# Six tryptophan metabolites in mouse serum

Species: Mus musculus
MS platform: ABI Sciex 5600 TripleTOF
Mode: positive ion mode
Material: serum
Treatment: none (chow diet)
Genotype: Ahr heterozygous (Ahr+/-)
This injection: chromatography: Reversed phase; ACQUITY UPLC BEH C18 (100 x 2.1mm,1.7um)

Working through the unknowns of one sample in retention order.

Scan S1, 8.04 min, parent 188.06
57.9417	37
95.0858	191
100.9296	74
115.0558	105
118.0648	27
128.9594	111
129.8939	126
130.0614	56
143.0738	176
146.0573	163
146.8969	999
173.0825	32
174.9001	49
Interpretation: Likely inorganic or metal-containing ion. A better scan would help confirm this. (p = 0.78)

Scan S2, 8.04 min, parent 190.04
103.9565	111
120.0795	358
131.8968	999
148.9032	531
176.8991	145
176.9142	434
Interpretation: Likely inorganic or metal-containing ion. A better scan would help confirm this. (p = 0.78)

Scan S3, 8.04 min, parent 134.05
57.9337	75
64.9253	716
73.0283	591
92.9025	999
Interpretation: Likely inorganic or metal-containing ion. A better scan would help confirm this. (p = 0.78)

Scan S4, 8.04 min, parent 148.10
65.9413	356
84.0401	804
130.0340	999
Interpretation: Likely inorganic or metal-containing ion. A better scan would help confirm this. (p = 0.78)

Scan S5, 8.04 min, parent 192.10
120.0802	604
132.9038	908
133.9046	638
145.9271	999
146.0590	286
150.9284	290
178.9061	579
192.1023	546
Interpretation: Likely inorganic or metal-containing ion. A better scan would help confirm this. (p = 0.78)

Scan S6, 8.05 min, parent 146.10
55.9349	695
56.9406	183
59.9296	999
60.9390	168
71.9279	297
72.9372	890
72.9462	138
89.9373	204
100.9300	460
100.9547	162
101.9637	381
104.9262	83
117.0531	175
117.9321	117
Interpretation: Likely inorganic or metal-containing ion. (p = 0.80)

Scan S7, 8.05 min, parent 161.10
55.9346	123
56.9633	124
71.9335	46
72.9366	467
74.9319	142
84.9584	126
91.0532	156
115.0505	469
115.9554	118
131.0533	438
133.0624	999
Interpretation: Likely inorganic or metal-containing ion. A better scan would help confirm this. (p = 0.78)

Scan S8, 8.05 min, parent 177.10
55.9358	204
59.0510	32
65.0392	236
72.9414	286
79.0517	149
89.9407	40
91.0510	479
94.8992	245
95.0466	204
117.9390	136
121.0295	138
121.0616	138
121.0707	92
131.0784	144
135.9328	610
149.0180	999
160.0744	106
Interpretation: Likely inorganic or metal-containing ion. A better scan would help confirm this. (p = 0.78)

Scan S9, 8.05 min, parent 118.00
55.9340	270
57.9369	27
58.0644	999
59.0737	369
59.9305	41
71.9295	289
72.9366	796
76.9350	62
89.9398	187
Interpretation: Likely inorganic or metal-containing ion. (p = 0.80)

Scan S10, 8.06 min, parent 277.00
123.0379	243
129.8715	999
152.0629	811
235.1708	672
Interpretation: Likely inorganic or metal-containing ion. A better scan would help confirm this. (p = 0.78)

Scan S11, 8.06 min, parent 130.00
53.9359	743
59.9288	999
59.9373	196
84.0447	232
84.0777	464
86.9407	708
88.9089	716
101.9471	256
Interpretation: Likely inorganic or metal-containing ion. A better scan would help confirm this. (p = 0.78)

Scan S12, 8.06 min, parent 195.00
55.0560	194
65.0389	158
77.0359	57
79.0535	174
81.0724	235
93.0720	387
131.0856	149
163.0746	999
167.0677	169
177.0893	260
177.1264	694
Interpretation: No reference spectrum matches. Formula: undetermined.

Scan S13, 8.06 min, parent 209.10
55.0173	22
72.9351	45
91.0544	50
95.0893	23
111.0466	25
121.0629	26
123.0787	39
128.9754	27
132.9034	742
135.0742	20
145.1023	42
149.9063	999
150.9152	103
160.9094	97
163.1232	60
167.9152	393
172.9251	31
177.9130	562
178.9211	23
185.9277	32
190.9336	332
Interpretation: Likely inorganic or metal-containing ion. (p = 0.80)

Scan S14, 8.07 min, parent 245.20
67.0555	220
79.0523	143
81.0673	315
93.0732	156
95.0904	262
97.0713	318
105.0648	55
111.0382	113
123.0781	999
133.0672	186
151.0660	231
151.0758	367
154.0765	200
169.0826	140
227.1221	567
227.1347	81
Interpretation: Likely inorganic or metal-containing ion. A better scan would help confirm this. (p = 0.78)

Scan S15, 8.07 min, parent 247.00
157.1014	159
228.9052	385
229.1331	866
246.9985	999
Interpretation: Likely inorganic or metal-containing ion. A better scan would help confirm this. (p = 0.78)

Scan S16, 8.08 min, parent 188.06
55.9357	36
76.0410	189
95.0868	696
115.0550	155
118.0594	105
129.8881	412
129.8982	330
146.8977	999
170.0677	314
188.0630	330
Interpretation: Likely inorganic or metal-containing ion. A better scan would help confirm this. (p = 0.78) The spectrum may be mixed.
